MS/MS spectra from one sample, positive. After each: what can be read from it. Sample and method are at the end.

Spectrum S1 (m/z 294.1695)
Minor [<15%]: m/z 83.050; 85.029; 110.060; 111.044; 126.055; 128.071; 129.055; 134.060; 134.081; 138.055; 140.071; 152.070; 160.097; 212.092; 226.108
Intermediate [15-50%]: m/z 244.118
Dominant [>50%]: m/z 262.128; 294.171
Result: Best ion formula, uncertain: C16H24NO4+. (p = 0.75). Retention time: 62 s.
Peaks:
- 294.171 = precursor
- 226.108 = C11H16NO4+ loss of C5H8
- 212.092 = C10H14NO4+ loss of C6H10
- 160.097 = C7H14NO3+
- 152.070 = C8H10NO2+
- 140.071 = C7H10NO2+
- 138.055 = C7H8NO2+
- 134.081 = C5H12NO3+
- 134.060 = C8H8NO+
- 129.055 = C6H9O3+
- 128.071 = C6H10NO2+
- 126.055 = C6H8NO2+
- 111.044 = C6H7O2+
- 110.060 = C6H8NO+
- 85.029 = C4H5O2+
- 83.050 = C5H7O+

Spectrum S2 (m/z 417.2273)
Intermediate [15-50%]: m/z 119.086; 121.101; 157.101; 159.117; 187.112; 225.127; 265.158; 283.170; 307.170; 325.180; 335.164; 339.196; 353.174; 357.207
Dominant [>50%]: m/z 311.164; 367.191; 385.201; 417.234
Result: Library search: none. Formula candidates: C24H33O6+, score 0.90. Under C24H33O6+: peaks explained: 385.201 C23H29O5+, 367.191 C23H27O4+, 357.207 C22H29O4+, 339.196 C22H27O3+, 311.164 C20H23O3+, 307.170 C21H23O2+, 283.170 C19H23O2+, 225.127 C16H17O+, 187.112 C13H15O+, 159.117 C12H15+, 157.101 C12H13+, 121.101 C9H13+, 119.086 C9H11+. Mass differences fit C2H4O2 to 357.207. Retention time: 609 s.

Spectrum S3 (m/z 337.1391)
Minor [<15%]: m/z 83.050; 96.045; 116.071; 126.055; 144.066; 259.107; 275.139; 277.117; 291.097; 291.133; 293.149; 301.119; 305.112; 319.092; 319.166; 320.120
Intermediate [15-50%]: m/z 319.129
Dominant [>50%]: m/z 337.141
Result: Best ion formula, uncertain: C16H21N2O6+. (p = 0.52). Retention time: 84 s.
Peaks:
- 337.141 = precursor
- 301.119 = C16H17N2O4+ loss of 2 H2O
- 275.139 = C15H19N2O3+ loss of CH2O3
- 144.066 = C6H10NO3+
- 126.055 = C6H8NO2+
- 116.071 = C5H10NO2+
- 96.045 = C5H6NO+
- 83.050 = C5H7O+

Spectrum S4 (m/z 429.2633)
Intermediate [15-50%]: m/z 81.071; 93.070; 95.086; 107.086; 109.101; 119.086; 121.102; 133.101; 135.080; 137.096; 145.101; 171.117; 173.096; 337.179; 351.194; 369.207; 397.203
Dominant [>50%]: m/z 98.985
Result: Best ion formula, uncertain: C26H37O5+. (p = 0.72). Retention time: 602 s.
Peaks:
- 369.207 = C23H29O4+ loss of C3H8O
- 173.096 = C12H13O+
- 171.117 = C13H15+
- 145.101 = C11H13+
- 137.096 = C9H13O+
- 135.080 = C9H11O+
- 133.101 = C10H13+
- 121.102 = C9H13+
- 119.086 = C9H11+
- 109.101 = C8H13+
- 107.086 = C8H11+
- 95.086 = C7H11+
- 93.070 = C7H9+
- 81.071 = C6H9+

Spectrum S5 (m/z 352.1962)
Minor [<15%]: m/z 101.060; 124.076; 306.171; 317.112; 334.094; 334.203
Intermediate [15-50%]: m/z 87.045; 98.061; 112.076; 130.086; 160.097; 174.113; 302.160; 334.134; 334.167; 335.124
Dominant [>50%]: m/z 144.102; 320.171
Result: C15H30NO8+; most likely C15H29NO8 as [M+H]+. No structure assigned. This scan alone may not settle the call. (p = 0.88). Retention time: 39 s.
Peaks:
- 320.171 = C14H26NO7+ loss of CH4O
- 302.160 = C14H24NO6+ loss of CH6O2
- 174.113 = C8H16NO3+
- 160.097 = C7H14NO3+
- 144.102 = C7H14NO2+
- 130.086 = C6H12NO2+
- 124.076 = C7H10NO+
- 112.076 = C6H10NO+
- 101.060 = C5H9O2+
- 98.061 = C5H8NO+
- 87.045 = C4H7O2+

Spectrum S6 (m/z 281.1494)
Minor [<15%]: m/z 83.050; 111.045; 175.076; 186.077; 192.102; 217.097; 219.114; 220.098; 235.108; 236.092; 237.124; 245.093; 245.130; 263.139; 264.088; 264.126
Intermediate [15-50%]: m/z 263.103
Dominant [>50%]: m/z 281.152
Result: Ion formula C14H21N2O4+; adduct and structure open. (p = 0.95). Retention time: 67 s.
Peaks:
- 281.152 = precursor
- 263.139 = C14H19N2O3+ loss of H2O
- 245.130 = C14H17N2O2+ loss of 2 H2O
- 237.124 = C12H17N2O3+ loss of C2H4O
- 236.092 = C12H14NO4+ loss of C2H7N
- 235.108 = C12H15N2O3+ loss of C2H6O
- 220.098 = C12H14NO3+ loss of C2H7NO
- 219.114 = C12H15N2O2+ loss of C2H6O2
- 217.097 = C12H13N2O2+ loss of C2H8O2
- 192.102 = C11H14NO2+ loss of C3H7NO2
- 186.077 = C8H12NO4+ loss of C6H9N
- 175.076 = C11H11O2+
- 111.045 = C6H7O2+
- 83.050 = C5H7O+

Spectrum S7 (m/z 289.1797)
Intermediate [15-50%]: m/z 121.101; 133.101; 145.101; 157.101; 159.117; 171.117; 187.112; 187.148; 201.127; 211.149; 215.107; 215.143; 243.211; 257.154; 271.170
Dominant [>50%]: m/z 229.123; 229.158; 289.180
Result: Ion formula C18H25O3+; adduct and structure open. (p = 0.99). Retention time: 611 s.
Peaks:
- 289.180 = precursor
- 271.170 = C18H23O2+ loss of H2O
- 257.154 = C17H21O2+ loss of CH4O
- 229.123 = C15H17O2+ loss of C3H8O
- 215.143 = C15H19O+ loss of C3H6O2
- 215.107 = C14H15O2+ loss of C4H10O
- 211.149 = C16H19+ loss of C2H6O3
- 187.148 = C14H19+
- 187.112 = C13H15O+
- 171.117 = C13H15+
- 159.117 = C12H15+
- 157.101 = C12H13+
- 145.101 = C11H13+
- 133.101 = C10H13+
- 121.101 = C9H13+

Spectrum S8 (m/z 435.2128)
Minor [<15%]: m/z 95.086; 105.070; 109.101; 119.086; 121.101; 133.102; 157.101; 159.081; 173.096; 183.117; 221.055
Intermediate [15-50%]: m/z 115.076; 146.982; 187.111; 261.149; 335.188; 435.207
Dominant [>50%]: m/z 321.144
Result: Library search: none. No confident formula. Small ions: 157.101 C12H13+, 133.102 C10H13+, 121.101 C9H13+, 119.086 C9H11+, 115.076 C6H11O2+, 109.101 C8H13+, 105.070 C8H9+, 95.086 C7H11+. Retention time: 610 s.

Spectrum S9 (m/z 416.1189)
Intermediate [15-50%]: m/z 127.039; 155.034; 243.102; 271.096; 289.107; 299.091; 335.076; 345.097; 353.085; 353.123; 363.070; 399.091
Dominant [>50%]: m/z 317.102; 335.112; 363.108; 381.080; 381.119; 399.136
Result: C17H22NO11+; most likely C17H18O11 as [M+NH4]+. No structure assigned. Retention time: 120 s.

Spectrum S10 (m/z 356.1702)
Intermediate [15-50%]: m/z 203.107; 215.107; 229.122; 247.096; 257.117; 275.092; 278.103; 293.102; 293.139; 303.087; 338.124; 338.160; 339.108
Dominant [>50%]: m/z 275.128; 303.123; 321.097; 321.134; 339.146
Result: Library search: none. No confident formula. Mass differences fit H2O to 338.160, H2O + NH3 to 321.134. Retention time: 233 s.

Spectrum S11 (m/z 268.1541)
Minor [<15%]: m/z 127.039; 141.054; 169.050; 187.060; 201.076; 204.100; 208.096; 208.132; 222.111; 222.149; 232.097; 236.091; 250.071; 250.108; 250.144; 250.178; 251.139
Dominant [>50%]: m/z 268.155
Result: Best ion formula, uncertain: C14H22NO4+. Retention time: 153 s.

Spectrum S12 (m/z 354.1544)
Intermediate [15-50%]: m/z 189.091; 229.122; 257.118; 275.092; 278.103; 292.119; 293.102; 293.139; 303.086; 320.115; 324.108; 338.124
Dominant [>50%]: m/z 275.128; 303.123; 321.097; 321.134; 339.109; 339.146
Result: Best ion formula, uncertain: C17H24NO7+. (p = 0.81). Retention time: 215 s.
Peaks:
- 338.124 = C16H20NO7+ loss of CH4
- 324.108 = C15H18NO7+ loss of C2H6
- 293.139 = C16H21O5+ loss of CH3NO2
- 293.102 = C15H17O6+ loss of C2H7NO
- 292.119 = C15H18NO5+ loss of C2H6O2
- 278.103 = C14H16NO5+ loss of C3H8O2
- 275.128 = C16H19O4+ loss of CH5NO3
- 275.092 = C15H15O5+ loss of C2H9NO2
- 257.118 = C16H17O3+ loss of CH7NO4
- 189.091 = C12H13O2+

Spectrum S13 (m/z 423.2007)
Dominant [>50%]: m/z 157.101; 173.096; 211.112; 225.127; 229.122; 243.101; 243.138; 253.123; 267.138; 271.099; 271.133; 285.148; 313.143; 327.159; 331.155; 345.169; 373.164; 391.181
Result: C22H31O8+; most likely C22H30O8 as [M+H]+. No structure assigned. Retention time: 493 s.

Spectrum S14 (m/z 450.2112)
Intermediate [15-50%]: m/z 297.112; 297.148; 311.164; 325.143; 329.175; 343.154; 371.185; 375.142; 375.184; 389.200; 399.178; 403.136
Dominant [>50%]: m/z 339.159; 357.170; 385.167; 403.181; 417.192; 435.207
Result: Probably not a sample metabolite as such: calcium adduct ion, CaC17H36N3O8+. (p = 0.54). Retention time: 462 s.

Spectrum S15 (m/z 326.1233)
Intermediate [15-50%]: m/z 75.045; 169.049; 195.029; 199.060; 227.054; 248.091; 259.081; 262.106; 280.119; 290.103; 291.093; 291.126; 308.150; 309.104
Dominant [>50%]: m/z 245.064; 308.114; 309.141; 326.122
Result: Best ion formula, uncertain: C15H20NO7+. (p = 0.84). Retention time: 191 s.
Peaks:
- 326.122 = precursor
- 308.114 = C15H18NO6+ loss of H2O
- 290.103 = C15H16NO5+ loss of 2 H2O
- 280.119 = C14H18NO5+ loss of CH2O2
- 199.060 = C9H11O5+
- 195.029 = C9H7O5+
- 169.049 = C8H9O4+
- 75.045 = C3H7O2+

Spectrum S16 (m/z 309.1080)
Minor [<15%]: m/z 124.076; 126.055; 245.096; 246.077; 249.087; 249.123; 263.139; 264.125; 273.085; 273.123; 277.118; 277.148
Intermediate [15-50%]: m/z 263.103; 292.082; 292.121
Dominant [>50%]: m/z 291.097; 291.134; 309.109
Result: Ion formula C14H17N2O6+; adduct and structure open. Retention time: 93 s.

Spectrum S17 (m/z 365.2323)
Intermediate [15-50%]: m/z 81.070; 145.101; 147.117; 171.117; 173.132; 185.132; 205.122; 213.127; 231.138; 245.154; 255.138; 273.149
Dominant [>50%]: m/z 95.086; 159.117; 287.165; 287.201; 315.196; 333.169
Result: C21H33O5+; most likely C21H32O5 as [M+H]+. No structure assigned. (p = 0.82). Retention time: 584 s.
Peaks:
- 315.196 = C20H27O3+ loss of CH6O2
- 287.201 = C19H27O2+ loss of C2H6O3
- 287.165 = C18H23O3+ loss of C3H10O2
- 245.154 = C16H21O2+
- 231.138 = C15H19O2+
- 205.122 = C13H17O2+
- 185.132 = C14H17+
- 173.132 = C13H17+
- 171.117 = C13H15+
- 159.117 = C12H15+
- 147.117 = C11H15+
- 145.101 = C11H13+
- 95.086 = C7H11+
- 81.070 = C6H9+

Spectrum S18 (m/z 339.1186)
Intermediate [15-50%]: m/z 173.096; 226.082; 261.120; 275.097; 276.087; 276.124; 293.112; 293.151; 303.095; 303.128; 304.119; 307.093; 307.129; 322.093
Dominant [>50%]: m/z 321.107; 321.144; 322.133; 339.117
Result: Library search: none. No confident formula. Mass differences fit NH3 to 322.093, CH4O to 307.093. Retention time: 149 s.

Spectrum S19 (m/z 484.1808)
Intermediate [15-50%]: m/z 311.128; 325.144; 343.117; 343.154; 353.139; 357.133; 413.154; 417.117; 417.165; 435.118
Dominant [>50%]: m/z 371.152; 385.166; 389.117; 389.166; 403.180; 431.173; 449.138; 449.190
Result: Best ion formula, uncertain: C22H30NO11+. Retention time: 327 s.

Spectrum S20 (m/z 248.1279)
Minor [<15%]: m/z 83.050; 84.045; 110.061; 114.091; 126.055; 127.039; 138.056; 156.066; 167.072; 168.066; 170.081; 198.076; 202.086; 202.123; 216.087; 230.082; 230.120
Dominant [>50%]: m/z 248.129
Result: C14H18NO3+; most likely C14H17NO3 as [M+H]+. No structure assigned. (p = 0.73). Retention time: 68 s.
Peaks:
- 248.129 = precursor
- 202.123 = C13H16NO+ loss of CH2O2
- 202.086 = C12H12NO2+ loss of C2H6O
- 170.081 = C8H12NO3+ loss of C6H6
- 168.066 = C8H10NO3+ loss of C6H8
- 167.072 = C9H11O3+ loss of C5H7N
- 156.066 = C7H10NO3+ loss of C7H8
- 138.056 = C7H8NO2+
- 127.039 = C6H7O3+
- 126.055 = C6H8NO2+
- 114.091 = C6H12NO+
- 110.061 = C6H8NO+
- 84.045 = C4H6NO+
- 83.050 = C5H7O+

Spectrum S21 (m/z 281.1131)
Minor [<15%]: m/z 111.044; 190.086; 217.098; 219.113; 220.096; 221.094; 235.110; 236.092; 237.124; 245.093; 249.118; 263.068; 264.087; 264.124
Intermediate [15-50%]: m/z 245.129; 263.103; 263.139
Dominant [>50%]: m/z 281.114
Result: Ion formula C13H17N2O5+; adduct and structure open. This scan alone may not settle the call. (p = 0.93). Retention time: 68 s.
Peaks:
- 281.114 = precursor
- 264.087 = C13H14NO5+ loss of NH3
- 263.103 = C13H15N2O4+ loss of H2O
- 245.093 = C13H13N2O3+ loss of 2 H2O
- 237.124 = C12H17N2O3+ loss of CO2
- 236.092 = C12H14NO4+ loss of CH3NO
- 221.094 = C11H13N2O3+ loss of C2H4O2
- 219.113 = C12H15N2O2+ loss of CH2O3
- 217.098 = C12H13N2O2+ loss of CH2O2 + H2O
- 190.086 = C11H12NO2+ loss of C2H5NO3
- 111.044 = C6H7O2+

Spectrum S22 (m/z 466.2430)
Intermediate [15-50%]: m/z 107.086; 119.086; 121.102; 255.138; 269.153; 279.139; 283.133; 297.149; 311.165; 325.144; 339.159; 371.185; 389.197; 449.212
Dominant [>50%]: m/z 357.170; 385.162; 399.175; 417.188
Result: C24H36NO8+; most likely C24H32O8 as [M+NH4]+. No structure assigned. (p = 0.96). Retention time: 588 s.
Peaks:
- 389.197 = C22H29O6+ loss of C2H7NO2
- 357.170 = C21H25O5+
- 339.159 = C21H23O4+
- 255.138 = C17H19O2+
- 121.102 = C9H13+
- 119.086 = C9H11+
- 107.086 = C8H11+

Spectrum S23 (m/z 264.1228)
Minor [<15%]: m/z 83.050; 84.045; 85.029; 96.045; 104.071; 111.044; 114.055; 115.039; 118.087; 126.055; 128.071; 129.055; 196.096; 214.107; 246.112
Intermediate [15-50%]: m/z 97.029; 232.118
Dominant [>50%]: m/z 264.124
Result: Ion formula C14H18NO4+; adduct and structure open. (p = 1.00). Retention time: 57 s.
Peaks:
- 264.124 = precursor
- 214.107 = C10H16NO4+ loss of C4H2
- 129.055 = C6H9O3+
- 128.071 = C6H10NO2+
- 126.055 = C6H8NO2+
- 118.087 = C5H12NO2+
- 115.039 = C5H7O3+
- 114.055 = C5H8NO2+
- 111.044 = C6H7O2+
- 104.071 = C4H10NO2+
- 97.029 = C5H5O2+
- 96.045 = C5H6NO+
- 85.029 = C4H5O2+
- 84.045 = C4H6NO+
- 83.050 = C5H7O+

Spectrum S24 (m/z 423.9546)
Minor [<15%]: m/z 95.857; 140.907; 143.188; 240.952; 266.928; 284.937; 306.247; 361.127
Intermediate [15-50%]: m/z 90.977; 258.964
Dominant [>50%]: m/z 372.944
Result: Reads as inorganic or metal-containing ion. (p = 0.80). Retention time: 33 s.

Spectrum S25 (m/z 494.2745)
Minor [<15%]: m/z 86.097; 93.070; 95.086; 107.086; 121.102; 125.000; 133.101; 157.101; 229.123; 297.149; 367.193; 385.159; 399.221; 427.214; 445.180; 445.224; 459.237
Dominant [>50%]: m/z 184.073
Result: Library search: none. No confident formula. Small ions: 133.101 C10H13+, 121.102 C9H13+, 107.086 C8H11+, 95.086 C7H11+, 93.070 C7H9+, 86.097 C5H12N+. Retention time: 585 s.

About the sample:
Source given for the study: environmental samples
MS platform: Q Exactive
Extract: solid-phase extraction, PPL cartridge
Material: seawater dissolved organic matter
Setting: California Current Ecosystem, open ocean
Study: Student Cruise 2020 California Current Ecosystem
